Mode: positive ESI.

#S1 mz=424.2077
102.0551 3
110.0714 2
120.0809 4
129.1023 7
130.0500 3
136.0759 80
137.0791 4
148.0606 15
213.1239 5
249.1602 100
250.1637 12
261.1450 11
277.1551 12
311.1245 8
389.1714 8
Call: Tentatively Leu-Tyr-Glu, CC(C)CC(N)C(=O)NC(Cc1ccc(O)cc1)C(=O)NC(CCC(=O)O)C(=O)O or a related isomer (C20H29N3O7, [M+H]+). Likely class: Polypeptides. Confidence 0.52. Eluted at 1.3 min.
Ranked candidates for C20H29N3O7 [M+H]+: Tyr-Leu-Glu, CC(C)CC(NC(=O)C(N)Cc1ccc(O)cc1)C(=O)NC(CCC(=O)O)C(=O)O, p=0.10 | Leu-Tyr-Glu, CC(C)CC(N)C(=O)NC(Cc1ccc(O)cc1)C(=O)NC(CCC(=O)O)C(=O)O, p=0.04 | other, p=0.86
Peak formulas, by exact mass: 136.0759 C8H10NO+ | 148.0606 C5H10NO4+ | 213.1239 C10H17N2O3+ | 249.1602 C14H21N2O2+ | 261.1450 C11H21N2O5+ | 277.1551 C15H21N2O3+ | 311.1245 C14H19N2O6+ | 389.1714 C20H25N2O6+

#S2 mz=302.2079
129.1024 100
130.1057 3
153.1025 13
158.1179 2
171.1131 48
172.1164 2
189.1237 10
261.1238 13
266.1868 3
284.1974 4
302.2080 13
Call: Ion C14H28N3O4+, likely [M+H]+ of C14H27N3O4; structure open. Likely class: Carboxylic acids and derivatives. Confidence 0.98. Eluted at 1.4 min.
Ranked candidates for C14H27N3O4 [M+H]+: CC(=O)NC(CCCCN)C(=O)NC(CC(C)C)C(=O)O (in silico), p=0.08 | CCC(C)C(NC(=O)C(CCCCN)NC(C)=O)C(=O)O (in silico), p=0.03 | other, p=0.89
Peak formulas, by exact mass: 153.1025 C8H13N2O+ | 171.1131 C8H15N2O2+ | 189.1237 C8H17N2O3+ | 302.2080 precursor

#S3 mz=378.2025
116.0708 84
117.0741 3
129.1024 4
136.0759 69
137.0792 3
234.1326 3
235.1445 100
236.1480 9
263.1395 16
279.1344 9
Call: Tentatively Tyr-Val-Pro, CC(C)C(NC(=O)C(N)Cc1ccc(O)cc1)C(=O)N1CCCC1C(=O)O or a related isomer (C19H27N3O5, [M+H]+). Likely class: Carboxylic acids and derivatives. Confidence 0.70. Eluted at 1.4 min.
Ranked candidates for C19H27N3O5 [M+H]+: Tyr-Val-Pro, CC(C)C(NC(=O)C(N)Cc1ccc(O)cc1)C(=O)N1CCCC1C(=O)O, p=0.70 | Val-Tyr-Pro, CC(C)C(N)C(=O)NC(Cc1ccc(O)cc1)C(=O)N1CCCC1C(=O)O, p=0.12 | other, p=0.18
Peak formulas, by exact mass: 116.0708 C5H10NO2+ | 136.0759 C8H10NO+ | 235.1445 C13H19N2O2+ | 263.1395 C14H19N2O3+ | 279.1344 C14H19N2O4+

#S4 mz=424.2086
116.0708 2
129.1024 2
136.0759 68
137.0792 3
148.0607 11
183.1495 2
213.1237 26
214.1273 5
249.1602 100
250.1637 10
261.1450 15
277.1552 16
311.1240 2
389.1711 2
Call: Tentatively Leu-Tyr-Glu, CC(C)CC(N)C(=O)NC(Cc1ccc(O)cc1)C(=O)NC(CCC(=O)O)C(=O)O or a related isomer (C20H29N3O7, [M+H]+). Confidence 0.52. Eluted at 1.4 min.
Ranked candidates for C20H29N3O7 [M+H]+: Tyr-Leu-Glu, CC(C)CC(NC(=O)C(N)Cc1ccc(O)cc1)C(=O)NC(CCC(=O)O)C(=O)O, p=0.10 | Leu-Tyr-Glu, CC(C)CC(N)C(=O)NC(Cc1ccc(O)cc1)C(=O)NC(CCC(=O)O)C(=O)O, p=0.04 | other, p=0.86
Peak formulas, by exact mass: 136.0759 C8H10NO+ | 148.0607 C5H10NO4+ | 213.1237 C10H17N2O3+ | 249.1602 C14H21N2O2+ | 261.1450 C11H21N2O5+ | 277.1552 C15H21N2O3+

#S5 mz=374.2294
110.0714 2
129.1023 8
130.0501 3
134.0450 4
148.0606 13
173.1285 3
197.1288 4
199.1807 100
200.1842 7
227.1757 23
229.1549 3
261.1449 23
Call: Tentatively Leu-Ile-Glu, CCC(C)C(NC(=O)C(N)CC(C)C)C(=O)NC(CCC(=O)O)C(=O)O or a related isomer (C17H31N3O6, [M+H]+). Confidence 0.52. Eluted at 1.5 min.
Ranked candidates for C17H31N3O6 [M+H]+: Leu-Leu-Glu, CC(C)CC(N)C(=O)NC(CC(C)C)C(=O)NC(CCC(=O)O)C(=O)O, p=0.15 | Ile-Ile-Glu, CCC(C)C(N)C(=O)NC(C(=O)NC(CCC(=O)O)C(=O)O)C(C)CC, p=0.06 | Ile-Leu-Glu, CCC(C)C(N)C(=O)NC(CC(C)C)C(=O)NC(CCC(=O)O)C(=O)O, p=0.04 | Leu-Ile-Glu, CCC(C)C(NC(=O)C(N)CC(C)C)C(=O)NC(CCC(=O)O)C(=O)O, p=0.03 | other, p=0.72
Peak formulas, by exact mass: 134.0450 C4H8NO4+ | 148.0606 C5H10NO4+ | 197.1288 C10H17N2O2+ | 199.1807 C11H23N2O+ | 227.1757 C12H23N2O2+ | 261.1449 C11H21N2O5+

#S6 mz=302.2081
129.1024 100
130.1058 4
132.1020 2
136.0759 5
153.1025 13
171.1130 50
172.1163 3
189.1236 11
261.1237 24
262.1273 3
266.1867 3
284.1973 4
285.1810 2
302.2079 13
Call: Ion C14H28N3O4+, likely [M+H]+ of C14H27N3O4; structure open. Confidence 0.97. Eluted at 1.5 min.
Ranked candidates for C14H27N3O4 [M+H]+: CC(=O)NC(CCCCN)C(=O)NC(CC(C)C)C(=O)O (in silico), p=0.08 | CCC(C)C(NC(=O)C(CCCCN)NC(C)=O)C(=O)O (in silico), p=0.03 | other, p=0.89
Peak formulas, by exact mass: 136.0759 C8H10NO+ | 153.1025 C8H13N2O+ | 171.1130 C8H15N2O2+ | 189.1236 C8H17N2O3+ | 284.1973 C14H26N3O3+ | 302.2079 precursor

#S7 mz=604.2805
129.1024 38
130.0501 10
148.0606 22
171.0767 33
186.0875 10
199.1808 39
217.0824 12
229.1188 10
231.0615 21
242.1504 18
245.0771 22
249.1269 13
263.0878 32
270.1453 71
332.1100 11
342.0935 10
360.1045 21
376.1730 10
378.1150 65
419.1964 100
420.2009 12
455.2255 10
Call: Ion C25H42N5O12+, likely [M+H]+ of C25H41N5O12; structure open. This scan alone may not settle the call. Confidence 0.85. Eluted at 1.5 min.
Peak formulas, by exact mass: 130.0501 C5H8NO3+ | 148.0606 C5H10NO4+ | 171.0767 C7H11N2O3+ | 186.0875 C7H12N3O3+ | 199.1808 C11H23N2O+ | 217.0824 C8H13N2O5+ | 229.1188 C10H17N2O4+ | 231.0615 C8H11N2O6+ | 242.1504 C11H20N3O3+ | 245.0771 C9H13N2O6+ | 249.1269 C18H17O+ | 263.0878 C9H15N2O7+ | 270.1453 C12H20N3O4+ | 332.1100 C12H18N3O8+ | 342.0935 C13H16N3O8+ | 360.1045 C13H18N3O9+ | 376.1730 C15H26N3O8+ | 378.1150 C13H20N3O10+ | 455.2255 C18H35N2O11+

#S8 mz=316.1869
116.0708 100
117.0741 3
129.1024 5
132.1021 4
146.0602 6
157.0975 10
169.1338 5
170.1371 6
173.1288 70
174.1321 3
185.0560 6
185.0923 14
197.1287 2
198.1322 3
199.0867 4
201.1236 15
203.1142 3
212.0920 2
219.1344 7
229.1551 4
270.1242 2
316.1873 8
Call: Tentatively Leu-Ser-Pro, CC(C)CC(N)C(=O)NC(CO)C(=O)N1CCCC1C(=O)O or a related isomer (C14H25N3O5, [M+H]+). Likely class: Carboxylic acids and derivatives. Confidence 0.51. Eluted at 1.5 min.
Peak formulas, by exact mass: 116.0708 C5H10NO2+ | 132.1021 C6H14NO2+ | 146.0602 C9H8NO+ | 157.0975 C7H13N2O2+ | 169.1338 C9H17N2O+ | 173.1288 C8H17N2O2+ | 185.0560 C7H9N2O4+ | 185.0923 C8H13N2O3+ | 199.0867 C12H11N2O+ | 201.1236 C9H17N2O3+ | 219.1344 C9H19N2O4+ | 316.1873 precursor

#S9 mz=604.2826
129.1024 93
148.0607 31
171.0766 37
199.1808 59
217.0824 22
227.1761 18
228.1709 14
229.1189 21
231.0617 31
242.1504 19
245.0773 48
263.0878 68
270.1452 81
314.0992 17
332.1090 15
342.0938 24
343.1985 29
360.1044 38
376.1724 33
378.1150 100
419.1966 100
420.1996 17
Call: Ion C25H42N5O12+, likely [M+H]+ of C25H41N5O12; structure open. Likely class: Carboxylic acids and derivatives. This scan alone may not settle the call. Confidence 0.89. Eluted at 1.5 min.
Peak formulas, by exact mass: 148.0607 C5H10NO4+ | 171.0766 C7H11N2O3+ | 199.1808 C11H23N2O+ | 217.0824 C8H13N2O5+ | 227.1761 C12H23N2O2+ | 228.1709 C11H22N3O2+ | 229.1189 C10H17N2O4+ | 231.0617 C8H11N2O6+ | 242.1504 C11H20N3O3+ | 245.0773 C9H13N2O6+ | 263.0878 C9H15N2O7+ | 270.1452 C12H20N3O4+ | 314.0992 C12H16N3O7+ | 332.1090 C12H18N3O8+ | 342.0938 C13H16N3O8+ | 343.1985 C15H27N4O5+ | 360.1044 C13H18N3O9+ | 376.1724 C15H26N3O8+ | 378.1150 C13H20N3O10+

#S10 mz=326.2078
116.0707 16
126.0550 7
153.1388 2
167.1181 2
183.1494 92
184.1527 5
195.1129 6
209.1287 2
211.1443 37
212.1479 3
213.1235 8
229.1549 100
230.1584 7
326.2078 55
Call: Tentatively Pro-Pro-Ile, CCC(C)C(NC(=O)C1CCCN1C(=O)C1CCCN1)C(=O)O or a related isomer (C16H27N3O4, [M+H]+). Likely class: Polypeptides. Confidence 0.51. Eluted at 1.6 min.
Ranked candidates for C16H27N3O4 [M+H]+: Pro-Ile-Pro, CCC(C)C(NC(=O)C1CCCN1)C(=O)N1CCCC1C(=O)O, p=0.20 | Pro-Pro-Ile, CCC(C)C(NC(=O)C1CCCN1C(=O)C1CCCN1)C(=O)O, p=0.11 | Pro-Leu-Pro, CC(C)CC(NC(=O)C1CCCN1)C(=O)N1CCCC1C(=O)O, p=0.08 | Pro-Pro-Leu, CC(C)CC(NC(=O)C1CCCN1C(=O)C1CCCN1)C(=O)O, p=0.05 | other, p=0.56
Peak formulas, by exact mass: 116.0707 C5H10NO2+ | 126.0550 C6H8NO2+ | 183.1494 C10H19N2O+ | 195.1129 C10H15N2O2+ | 211.1443 C11H19N2O2+ | 213.1235 C10H17N2O3+ | 229.1549 C11H21N2O3+ | 326.2078 precursor

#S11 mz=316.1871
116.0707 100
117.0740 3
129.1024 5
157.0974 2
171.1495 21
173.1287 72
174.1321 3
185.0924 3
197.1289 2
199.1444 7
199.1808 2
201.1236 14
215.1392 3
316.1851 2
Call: Tentatively Ile-Ser-Pro, CCC(C)C(N)C(=O)NC(CO)C(=O)N1CCCC1C(=O)O or a related isomer (C14H25N3O5, [M+H]+). Likely class: Carboxylic acids and derivatives. Confidence 0.50. Eluted at 1.6 min.
Peak formulas, by exact mass: 116.0707 C5H10NO2+ | 171.1495 C9H19N2O+ | 173.1287 C8H17N2O2+ | 199.1444 C10H19N2O2+ | 201.1236 C9H17N2O3+ | 316.1851 precursor

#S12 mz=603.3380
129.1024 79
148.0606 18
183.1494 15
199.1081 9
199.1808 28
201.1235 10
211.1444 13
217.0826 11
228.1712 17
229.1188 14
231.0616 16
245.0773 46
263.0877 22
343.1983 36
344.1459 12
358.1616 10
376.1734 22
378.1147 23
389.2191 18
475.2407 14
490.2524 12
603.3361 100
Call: Ion C26H47N6O10+, likely [M+H]+ of C26H46N6O10; structure open. Confidence 0.89. Eluted at 1.6 min.
Peak formulas, by exact mass: 148.0606 C5H10NO4+ | 183.1494 C10H19N2O+ | 199.1081 C9H15N2O3+ | 199.1808 C11H23N2O+ | 201.1235 C9H17N2O3+ | 211.1444 C11H19N2O2+ | 228.1712 C11H22N3O2+ | 229.1188 C10H17N2O4+ | 231.0616 C8H11N2O6+ | 245.0773 C9H13N2O6+ | 263.0877 C9H15N2O7+ | 343.1983 C15H27N4O5+ | 344.1459 C14H22N3O7+ | 358.1616 C15H24N3O7+ | 378.1147 C13H20N3O10+ | 389.2191 C19H33O8+ | 475.2407 C20H35N4O9+ | 490.2524 C20H36N5O9+ | 603.3361 precursor

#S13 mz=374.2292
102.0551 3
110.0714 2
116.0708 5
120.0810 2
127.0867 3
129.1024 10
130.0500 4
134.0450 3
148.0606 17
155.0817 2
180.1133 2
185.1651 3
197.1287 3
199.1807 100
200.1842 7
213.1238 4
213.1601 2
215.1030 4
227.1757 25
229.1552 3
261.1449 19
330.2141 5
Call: Tentatively Leu-Ile-Glu, CCC(C)C(NC(=O)C(N)CC(C)C)C(=O)NC(CCC(=O)O)C(=O)O or a related isomer (C17H31N3O6, [M+H]+). Confidence 0.52. Eluted at 1.6 min.
Ranked candidates for C17H31N3O6 [M+H]+: Leu-Leu-Glu, CC(C)CC(N)C(=O)NC(CC(C)C)C(=O)NC(CCC(=O)O)C(=O)O, p=0.15 | Ile-Ile-Glu, CCC(C)C(N)C(=O)NC(C(=O)NC(CCC(=O)O)C(=O)O)C(C)CC, p=0.06 | Ile-Leu-Glu, CCC(C)C(N)C(=O)NC(CC(C)C)C(=O)NC(CCC(=O)O)C(=O)O, p=0.04 | Leu-Ile-Glu, CCC(C)C(NC(=O)C(N)CC(C)C)C(=O)NC(CCC(=O)O)C(=O)O, p=0.03 | other, p=0.72
Peak formulas, by exact mass: 116.0708 C5H10NO2+ | 148.0606 C5H10NO4+ | 199.1807 C11H23N2O+ | 213.1238 C10H17N2O3+ | 215.1030 C9H15N2O4+ | 227.1757 C12H23N2O2+ | 261.1449 C11H21N2O5+

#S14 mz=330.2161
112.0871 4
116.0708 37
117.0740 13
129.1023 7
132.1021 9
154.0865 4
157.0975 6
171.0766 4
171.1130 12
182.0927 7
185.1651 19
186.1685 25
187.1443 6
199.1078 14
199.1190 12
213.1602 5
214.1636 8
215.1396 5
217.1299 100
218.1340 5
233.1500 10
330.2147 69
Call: By mass alone: 171.1130 C8H15N2O2+, 157.0975 C7H13N2O2+, 132.1021 C6H14NO2+, 116.0708 C5H10NO2+. Eluted at 1.7 min.

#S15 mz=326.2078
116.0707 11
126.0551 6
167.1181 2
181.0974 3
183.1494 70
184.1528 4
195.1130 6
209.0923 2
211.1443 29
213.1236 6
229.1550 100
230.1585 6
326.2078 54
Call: Tentatively Pro-Pro-Ile, CCC(C)C(NC(=O)C1CCCN1C(=O)C1CCCN1)C(=O)O or a related isomer (C16H27N3O4, [M+H]+). Likely class: Polypeptides. Confidence 0.51. Eluted at 1.7 min.
Ranked candidates for C16H27N3O4 [M+H]+: Pro-Ile-Pro, CCC(C)C(NC(=O)C1CCCN1)C(=O)N1CCCC1C(=O)O, p=0.20 | Pro-Pro-Ile, CCC(C)C(NC(=O)C1CCCN1C(=O)C1CCCN1)C(=O)O, p=0.11 | Pro-Leu-Pro, CC(C)CC(NC(=O)C1CCCN1)C(=O)N1CCCC1C(=O)O, p=0.08 | Pro-Pro-Leu, CC(C)CC(NC(=O)C1CCCN1C(=O)C1CCCN1)C(=O)O, p=0.05 | other, p=0.56
Peak formulas, by exact mass: 116.0707 C5H10NO2+ | 126.0551 C6H8NO2+ | 183.1494 C10H19N2O+ | 195.1130 C10H15N2O2+ | 211.1443 C11H19N2O2+ | 213.1236 C10H17N2O3+ | 229.1550 C11H21N2O3+ | 326.2078 precursor

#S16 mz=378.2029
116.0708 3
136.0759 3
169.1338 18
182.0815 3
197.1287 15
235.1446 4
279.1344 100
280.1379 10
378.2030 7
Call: Tentatively Val-Pro-Tyr, CC(C)C(N)C(=O)N1CCCC1C(=O)NC(Cc1ccc(O)cc1)C(=O)O or a related isomer (C19H27N3O5, [M+H]+). Likely class: Carboxylic acids and derivatives. Confidence 0.63. Eluted at 1.7 min.
Ranked candidates for C19H27N3O5 [M+H]+: Val-Pro-Tyr, CC(C)C(N)C(=O)N1CCCC1C(=O)NC(Cc1ccc(O)cc1)C(=O)O, p=0.63 | other, p=0.37
Peak formulas, by exact mass: 169.1338 C9H17N2O+ | 197.1287 C10H17N2O2+ | 279.1344 C14H19N2O4+ | 378.2030 precursor

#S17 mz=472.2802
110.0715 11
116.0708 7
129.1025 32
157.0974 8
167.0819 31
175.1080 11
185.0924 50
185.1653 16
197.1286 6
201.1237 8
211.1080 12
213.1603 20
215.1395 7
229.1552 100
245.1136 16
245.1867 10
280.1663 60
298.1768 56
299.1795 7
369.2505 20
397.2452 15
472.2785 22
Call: By mass alone: 167.0819 C8H11N2O2+, 157.0974 C7H13N2O2+, 116.0708 C5H10NO2+, 110.0715 C5H8N3+. Formula candidates: C26H38N3O5+, score 0.36. Eluted at 1.8 min.

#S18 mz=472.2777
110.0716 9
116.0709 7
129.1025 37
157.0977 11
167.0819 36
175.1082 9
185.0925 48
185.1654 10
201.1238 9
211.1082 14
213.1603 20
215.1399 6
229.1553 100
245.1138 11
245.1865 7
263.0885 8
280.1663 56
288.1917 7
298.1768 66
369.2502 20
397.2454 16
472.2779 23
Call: Tentative composition C21H38N5O7+. Confidence 0.75. Eluted at 1.8 min.
Peak formulas, by exact mass: 110.0716 C5H8N3+ | 116.0709 C5H10NO2+ | 157.0977 C7H13N2O2+ | 167.0819 C8H11N2O2+ | 175.1082 C7H15N2O3+ | 185.0925 C8H13N2O3+ | 185.1654 C10H21N2O+ | 201.1238 C9H17N2O3+ | 211.1082 C10H15N2O3+ | 213.1603 C11H21N2O2+ | 215.1399 C10H19N2O3+ | 229.1553 C11H21N2O3+ | 245.1138 C10H17N2O5+ | 245.1865 C12H25N2O3+ | 263.0885 C9H15N2O7+ | 280.1663 C14H22N3O3+ | 288.1917 C13H26N3O4+ | 298.1768 C14H24N3O4+ | 369.2502 C18H33N4O4+ | 397.2454 C19H33N4O5+ | 472.2779 precursor

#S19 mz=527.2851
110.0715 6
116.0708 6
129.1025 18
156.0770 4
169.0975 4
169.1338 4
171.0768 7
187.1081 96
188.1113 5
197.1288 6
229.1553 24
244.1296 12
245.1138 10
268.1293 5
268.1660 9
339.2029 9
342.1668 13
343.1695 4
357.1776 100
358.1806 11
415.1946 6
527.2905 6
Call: Ion C23H39N6O8+, likely [M+H]+ of C23H38N6O8; structure open. This scan alone may not settle the call. Confidence 0.71. Eluted at 1.8 min.
Peak formulas, by exact mass: 110.0715 C5H8N3+ | 116.0708 C5H10NO2+ | 169.0975 C8H13N2O2+ | 169.1338 C9H17N2O+ | 171.0768 C7H11N2O3+ | 187.1081 C8H15N2O3+ | 197.1288 C10H17N2O2+ | 229.1553 C11H21N2O3+ | 244.1296 C10H18N3O4+ | 245.1138 C10H17N2O5+ | 268.1293 C12H18N3O4+ | 268.1660 C13H22N3O3+ | 342.1668 C15H24N3O6+ | 357.1776 C15H25N4O6+ | 415.1946 C16H27N6O7+

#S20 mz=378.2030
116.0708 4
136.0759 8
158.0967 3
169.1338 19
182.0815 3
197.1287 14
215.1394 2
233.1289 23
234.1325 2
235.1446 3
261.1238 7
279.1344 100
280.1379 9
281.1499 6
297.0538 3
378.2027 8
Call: Tentatively Val-Pro-Tyr, CC(C)C(N)C(=O)N1CCCC1C(=O)NC(Cc1ccc(O)cc1)C(=O)O or a related isomer (C19H27N3O5, [M+H]+). Confidence 0.62. Eluted at 1.8 min.
Ranked candidates for C19H27N3O5 [M+H]+: Val-Pro-Tyr, CC(C)C(N)C(=O)N1CCCC1C(=O)NC(Cc1ccc(O)cc1)C(=O)O, p=0.62 | other, p=0.38
Peak formulas, by exact mass: 136.0759 C8H10NO+ | 169.1338 C9H17N2O+ | 197.1287 C10H17N2O2+ | 233.1289 C13H17N2O2+ | 261.1238 C14H17N2O3+ | 279.1344 C14H19N2O4+ | 281.1499 C14H21N2O4+ | 378.2027 precursor

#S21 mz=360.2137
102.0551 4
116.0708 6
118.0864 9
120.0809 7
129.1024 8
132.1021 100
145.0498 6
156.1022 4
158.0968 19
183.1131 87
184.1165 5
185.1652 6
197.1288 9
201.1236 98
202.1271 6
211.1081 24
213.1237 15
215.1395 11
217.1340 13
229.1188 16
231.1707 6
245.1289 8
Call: Tentatively Glu-Val-Leu, CC(C)CC(NC(=O)C(NC(=O)C(N)CCC(=O)O)C(C)C)C(=O)O or a related isomer (C16H29N3O6, [M+H]+). Confidence 0.51. Eluted at 1.9 min.
Peak formulas, by exact mass: 102.0551 C4H8NO2+ | 116.0708 C5H10NO2+ | 118.0864 C5H12NO2+ | 120.0809 C8H10N+ | 132.1021 C6H14NO2+ | 145.0498 C6H9O4+ | 156.1022 C8H14NO2+ | 158.0968 C11H12N+ | 183.1131 C9H15N2O2+ | 185.1652 C10H21N2O+ | 197.1288 C10H17N2O2+ | 201.1236 C9H17N2O3+ | 211.1081 C10H15N2O3+ | 213.1237 C10H17N2O3+ | 215.1395 C10H19N2O3+ | 217.1340 C13H17N2O+ | 229.1188 C10H17N2O4+ | 231.1707 C11H23N2O3+ | 245.1289 C14H17N2O2+

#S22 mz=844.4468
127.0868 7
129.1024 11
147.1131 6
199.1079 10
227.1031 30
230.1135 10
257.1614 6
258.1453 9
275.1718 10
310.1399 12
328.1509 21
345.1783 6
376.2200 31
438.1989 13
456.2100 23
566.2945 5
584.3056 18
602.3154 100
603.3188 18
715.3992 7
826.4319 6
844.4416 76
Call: By mass alone: 147.1131 C6H15N2O2+, 127.0868 C6H11N2O+. Eluted at 1.9 min.

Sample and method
Organism: Bacillus sp. BK450
Acquired on: Q Exactive
Medium: R2A
Extract: methanol-water (1:1)
Material: culture supernatant
Method: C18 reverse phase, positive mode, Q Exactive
Strain: Bacillus sp. BK450
Dataset: Populus trees 153 microbial isolates
Tags: Populus tree, Plant-microbiome
